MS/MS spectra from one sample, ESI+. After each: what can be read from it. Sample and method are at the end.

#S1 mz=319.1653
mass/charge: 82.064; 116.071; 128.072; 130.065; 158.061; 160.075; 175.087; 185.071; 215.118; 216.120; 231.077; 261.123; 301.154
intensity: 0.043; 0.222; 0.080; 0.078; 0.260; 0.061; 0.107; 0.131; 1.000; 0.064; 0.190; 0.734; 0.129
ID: Losses from the precursor: H2O to 301.154. Likely formula C17H22N2O4 ([M+H]+, ion C17H23N2O4+). Confidence 0.77.

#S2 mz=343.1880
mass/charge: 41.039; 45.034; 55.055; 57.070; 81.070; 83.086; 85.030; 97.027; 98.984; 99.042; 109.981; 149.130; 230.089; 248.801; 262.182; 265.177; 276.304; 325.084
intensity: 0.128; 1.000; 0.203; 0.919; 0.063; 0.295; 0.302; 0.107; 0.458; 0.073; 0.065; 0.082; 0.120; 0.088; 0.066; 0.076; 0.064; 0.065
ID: Small ions: 57.070 C4H9+, 45.034 C2H5O+, 41.039 C3H5+. Tentative formulas, best first: C14H32O7P+ (40% of fragment height).

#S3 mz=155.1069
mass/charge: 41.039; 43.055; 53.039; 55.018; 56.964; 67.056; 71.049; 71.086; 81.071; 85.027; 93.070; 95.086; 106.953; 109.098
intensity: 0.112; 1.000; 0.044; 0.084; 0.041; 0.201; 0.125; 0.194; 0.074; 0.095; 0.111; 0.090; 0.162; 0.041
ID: Ion formula probably C9H15O2+. This spectrum alone may not be enough to confirm it. Confidence 0.84.

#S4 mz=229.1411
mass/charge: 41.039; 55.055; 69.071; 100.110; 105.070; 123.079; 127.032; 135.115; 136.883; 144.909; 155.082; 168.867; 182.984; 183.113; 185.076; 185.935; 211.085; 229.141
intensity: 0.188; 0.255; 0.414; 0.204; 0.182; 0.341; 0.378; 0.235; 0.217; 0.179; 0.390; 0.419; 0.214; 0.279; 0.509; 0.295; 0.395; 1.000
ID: Small ions: 155.082 C7H11N2O2+.

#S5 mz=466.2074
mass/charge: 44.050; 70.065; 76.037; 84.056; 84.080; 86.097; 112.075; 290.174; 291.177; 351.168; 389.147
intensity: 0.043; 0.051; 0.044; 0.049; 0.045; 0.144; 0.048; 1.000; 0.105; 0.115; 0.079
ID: Losses from the precursor: C6H8O6 to 290.174. Ion formula probably C23H32NO9+. Confidence 0.52.

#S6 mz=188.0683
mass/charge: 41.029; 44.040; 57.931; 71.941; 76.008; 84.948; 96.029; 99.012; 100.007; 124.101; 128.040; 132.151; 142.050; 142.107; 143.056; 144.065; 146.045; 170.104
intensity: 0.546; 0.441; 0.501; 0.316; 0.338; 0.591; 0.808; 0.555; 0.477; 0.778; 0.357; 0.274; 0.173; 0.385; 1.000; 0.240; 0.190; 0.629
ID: Small ions: 146.045 C5H8NO4+, 142.050 C6H8NO3+.

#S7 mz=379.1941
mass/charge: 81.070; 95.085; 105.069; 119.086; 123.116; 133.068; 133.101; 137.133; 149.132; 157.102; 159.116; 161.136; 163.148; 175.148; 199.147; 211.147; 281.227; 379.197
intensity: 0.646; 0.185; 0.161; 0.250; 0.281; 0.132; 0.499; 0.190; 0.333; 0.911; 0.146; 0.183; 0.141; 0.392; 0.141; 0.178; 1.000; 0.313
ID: Assigned ions: 281.227 C21H29+, 157.102 C12H13+, 81.070 C6H9+. Ion formula probably C21H31O4S+. Confidence 0.65.

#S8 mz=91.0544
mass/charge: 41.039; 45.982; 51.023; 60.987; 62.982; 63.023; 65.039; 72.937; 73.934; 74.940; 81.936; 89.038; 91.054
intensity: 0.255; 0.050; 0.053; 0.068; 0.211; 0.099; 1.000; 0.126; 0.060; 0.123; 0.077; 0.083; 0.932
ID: Ion formula probably C7H7+. This spectrum alone may not be enough to confirm it. Confidence 0.83.

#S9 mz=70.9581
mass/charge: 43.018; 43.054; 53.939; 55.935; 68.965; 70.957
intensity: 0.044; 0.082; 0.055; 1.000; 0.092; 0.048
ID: Reads as inorganic or metal-containing ion. Confidence 0.80.

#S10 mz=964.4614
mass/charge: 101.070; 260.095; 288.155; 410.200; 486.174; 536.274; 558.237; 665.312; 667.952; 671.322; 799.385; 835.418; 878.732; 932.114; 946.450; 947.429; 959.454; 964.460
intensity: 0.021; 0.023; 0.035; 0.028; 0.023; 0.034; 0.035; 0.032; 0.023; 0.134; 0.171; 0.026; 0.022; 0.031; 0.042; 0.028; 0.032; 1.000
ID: Losses from the precursor: H2O to 946.450, C5H7NO3 to 835.418.

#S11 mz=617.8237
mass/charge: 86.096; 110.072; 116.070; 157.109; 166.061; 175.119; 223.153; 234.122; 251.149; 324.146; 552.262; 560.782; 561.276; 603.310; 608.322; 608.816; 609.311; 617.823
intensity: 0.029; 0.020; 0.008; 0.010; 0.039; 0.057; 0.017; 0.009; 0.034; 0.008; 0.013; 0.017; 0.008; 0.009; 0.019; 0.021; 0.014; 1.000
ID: Small ions: 157.109 C6H13N4O+, 116.070 C5H10NO2+.

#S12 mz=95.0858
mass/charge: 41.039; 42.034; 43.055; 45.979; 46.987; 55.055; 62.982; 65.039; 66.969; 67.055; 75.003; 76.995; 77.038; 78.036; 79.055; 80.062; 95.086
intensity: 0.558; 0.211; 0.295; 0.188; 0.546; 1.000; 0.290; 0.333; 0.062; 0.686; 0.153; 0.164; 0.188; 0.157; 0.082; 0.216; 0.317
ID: Losses from the precursor: C2H4 to 67.055. Ion formula probably C7H11+. This spectrum alone may not be enough to confirm it. Confidence 0.84.

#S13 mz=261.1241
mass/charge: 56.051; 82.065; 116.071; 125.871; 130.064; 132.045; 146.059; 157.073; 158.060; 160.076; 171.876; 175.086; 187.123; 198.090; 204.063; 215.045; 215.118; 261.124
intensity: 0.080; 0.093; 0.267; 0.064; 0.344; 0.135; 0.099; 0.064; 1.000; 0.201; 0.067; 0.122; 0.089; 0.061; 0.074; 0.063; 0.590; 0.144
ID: Losses from the precursor: CH2O2 to 215.118. Likely formula C14H16N2O3 ([M+H]+, ion C14H17N2O3+). Confidence 0.84.
Ranked candidates for C14H16N2O3 [M+H]+: CC1(C)NC(C(=O)O)CC12C(O)=Nc1ccccc12 (in silico): 0.13 | CCC1NC(C(=O)O)CC12C(=O)Nc1ccccc12 (in silico): 0.05 | none of these: 0.82

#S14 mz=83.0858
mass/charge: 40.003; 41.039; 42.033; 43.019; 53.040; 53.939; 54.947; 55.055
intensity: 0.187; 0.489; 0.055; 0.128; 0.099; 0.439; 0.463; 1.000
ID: Losses from the precursor: C2H4 to 55.055, C3H6 to 41.039. Ion formula probably C6H11+. This spectrum alone may not be enough to confirm it. Confidence 0.67.

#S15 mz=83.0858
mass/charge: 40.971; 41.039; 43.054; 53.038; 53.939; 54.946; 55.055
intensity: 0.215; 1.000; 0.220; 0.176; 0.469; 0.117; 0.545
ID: Losses from the precursor: C2H4 to 55.055, C3H6 to 41.039. Ion formula probably C6H11+. This spectrum alone may not be enough to confirm it. Confidence 0.74.

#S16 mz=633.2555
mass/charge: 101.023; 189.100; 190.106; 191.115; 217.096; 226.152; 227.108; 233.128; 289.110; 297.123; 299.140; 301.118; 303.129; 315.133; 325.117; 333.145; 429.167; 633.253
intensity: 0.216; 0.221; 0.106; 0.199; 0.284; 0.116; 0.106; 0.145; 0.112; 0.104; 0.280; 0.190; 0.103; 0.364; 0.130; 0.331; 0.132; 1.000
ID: Ion formula probably C33H37N4O9+. This spectrum alone may not be enough to confirm it. Confidence 0.77.

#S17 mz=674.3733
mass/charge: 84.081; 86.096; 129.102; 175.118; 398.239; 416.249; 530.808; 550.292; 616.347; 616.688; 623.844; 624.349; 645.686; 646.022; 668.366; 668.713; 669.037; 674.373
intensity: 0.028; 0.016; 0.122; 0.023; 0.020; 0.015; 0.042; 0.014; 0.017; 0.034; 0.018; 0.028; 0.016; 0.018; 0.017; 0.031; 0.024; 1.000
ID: Small ions: 86.096 C5H12N+, 84.081 C5H10N+. Often a marker: 84.081 (lysine or pipecolate immonium); isomers are possible.

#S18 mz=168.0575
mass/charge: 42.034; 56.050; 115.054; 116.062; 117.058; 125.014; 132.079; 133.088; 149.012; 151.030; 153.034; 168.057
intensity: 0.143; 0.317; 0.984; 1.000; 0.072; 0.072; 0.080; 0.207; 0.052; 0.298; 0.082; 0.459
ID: Losses from the precursor: NH3 to 151.030. Peaks explained: 151.030 C9H8Cl+, 56.050 C3H6N+. Likely formula C9H10ClN ([M+H]+, ion C9H11ClN+). Likely class: Benzene and substituted derivatives. Confidence 0.74.

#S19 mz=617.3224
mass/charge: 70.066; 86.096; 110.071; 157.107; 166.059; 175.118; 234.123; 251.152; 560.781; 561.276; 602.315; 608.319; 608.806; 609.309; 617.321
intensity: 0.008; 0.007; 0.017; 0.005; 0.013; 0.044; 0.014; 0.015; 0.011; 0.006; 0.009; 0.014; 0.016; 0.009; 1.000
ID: Small ions: 110.071 C5H8N3+, 86.096 C5H12N+. Often a marker: 110.071 (histidine immonium), 86.096 (leucine or isoleucine immonium); isomers are possible.

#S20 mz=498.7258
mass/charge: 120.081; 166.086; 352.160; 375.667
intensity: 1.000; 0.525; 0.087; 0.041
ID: Small ions: 166.086 C9H12NO2+, 120.081 C8H10N+. Often a marker: 120.081 (phenylalanine immonium); isomers are possible.

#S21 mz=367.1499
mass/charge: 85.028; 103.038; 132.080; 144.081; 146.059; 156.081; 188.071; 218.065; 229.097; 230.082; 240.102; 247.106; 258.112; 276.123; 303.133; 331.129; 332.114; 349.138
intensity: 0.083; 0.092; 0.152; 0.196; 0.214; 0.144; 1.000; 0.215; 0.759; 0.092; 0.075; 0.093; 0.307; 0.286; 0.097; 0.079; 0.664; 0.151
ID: Losses from the precursor: H2O to 349.138. Assigned ions: 258.112 C15H16NO3+, 229.097 C13H13N2O2+, 188.071 C11H10NO2+. Likely 1-beta-D-Glucopyranosyl-L-tryptophan, NC(Cc1cn(C2OC(CO)C(O)C(O)C2O)c2ccccc12)C(=O)O or a close isomer (C17H22N2O7, [M+H]+). Confidence 0.84.
Ranked candidates for C17H22N2O7 [M+H]+: Tryptophan 2-C-mannoside, NC(Cc1c(C2OC(CO)C(O)C(O)C2O)[nH]c2ccccc12)C(=O)O: 0.30 | 1-beta-D-Glucopyranosyl-L-tryptophan, NC(Cc1cn(C2OC(CO)C(O)C(O)C2O)c2ccccc12)C(=O)O: 0.22 | O=C(O)C1Cc2c([nH]c3ccccc23)C(C(O)C(O)C(O)C(O)CO)N1: 0.03 | none of these: 0.45

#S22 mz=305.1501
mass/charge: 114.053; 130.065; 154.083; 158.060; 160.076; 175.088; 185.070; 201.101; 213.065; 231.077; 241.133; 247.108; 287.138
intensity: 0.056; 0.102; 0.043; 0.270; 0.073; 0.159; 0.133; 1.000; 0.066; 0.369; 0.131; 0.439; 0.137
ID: Losses from the precursor: H2O to 287.138, CH2O2 + H2O to 241.133. Likely formula C16H20N2O4 ([M+H]+, ion C16H21N2O4+). Confidence 0.84.

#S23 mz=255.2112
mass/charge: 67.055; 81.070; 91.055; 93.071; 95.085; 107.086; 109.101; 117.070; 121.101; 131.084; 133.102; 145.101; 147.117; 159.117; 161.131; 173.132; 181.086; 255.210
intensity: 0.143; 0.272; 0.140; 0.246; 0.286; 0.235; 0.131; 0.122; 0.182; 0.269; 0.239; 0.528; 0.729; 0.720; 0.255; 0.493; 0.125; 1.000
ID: Small ions: 173.132 C13H17+, 159.117 C12H15+, 147.117 C11H15+, 145.101 C11H13+, 107.086 C8H11+, 95.085 C7H11+, 81.070 C6H9+, 67.055 C5H7+.

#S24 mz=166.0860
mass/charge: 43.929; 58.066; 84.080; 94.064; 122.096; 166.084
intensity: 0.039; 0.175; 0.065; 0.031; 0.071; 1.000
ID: Losses from the precursor: CO2 to 122.096. Small ions: 122.096 C8H12N+.

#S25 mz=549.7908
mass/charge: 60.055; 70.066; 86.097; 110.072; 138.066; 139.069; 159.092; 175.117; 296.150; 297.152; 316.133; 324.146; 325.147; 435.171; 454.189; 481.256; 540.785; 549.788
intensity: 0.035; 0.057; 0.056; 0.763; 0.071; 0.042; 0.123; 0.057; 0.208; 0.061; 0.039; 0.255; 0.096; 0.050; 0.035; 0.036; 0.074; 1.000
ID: Small ions: 159.092 C10H11N2+, 138.066 C6H8N3O+, 110.072 C5H8N3+. Often a marker: 159.092 (tryptophan immonium), 110.072 (histidine immonium); isomers are possible.

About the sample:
Organism: Homo sapiens
Instrument: 6545 Q-TOF LC/MS
Sample metadata: dose: 50 uL injection
Study: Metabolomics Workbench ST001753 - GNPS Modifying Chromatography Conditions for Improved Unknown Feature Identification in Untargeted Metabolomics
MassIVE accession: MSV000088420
